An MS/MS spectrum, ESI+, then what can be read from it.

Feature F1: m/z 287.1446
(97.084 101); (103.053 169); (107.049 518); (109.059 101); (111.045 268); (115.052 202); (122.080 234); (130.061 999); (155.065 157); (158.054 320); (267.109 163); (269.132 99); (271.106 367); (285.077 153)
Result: Small ions: 122.080 C4H12NO3+, 111.045 C6H7O2+. No confident formula. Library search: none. Elutes at 5.3 min.

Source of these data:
Organism or sample type: Bacteria (unidentified marine isolate)
MS platform: micrOTOF-Q II
Preparation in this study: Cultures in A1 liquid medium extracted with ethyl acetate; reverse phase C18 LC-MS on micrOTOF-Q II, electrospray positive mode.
Study design: Marine bacteria isolates were grown in A1 liquid medium and extracted with ethyl acetate for molecular networking. Isolates are annotated with insecticidal and cytotoxic activity and origin.
Run details: insecticidal activity class: C; method: C18 reverse phase, ESI positive, micrOTOF-Q II; medium: A1 liquid medium; extract: ethyl acetate; material: bacterial culture extract
Dataset: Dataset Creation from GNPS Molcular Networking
Tags: Marine, Bacteria
MassIVE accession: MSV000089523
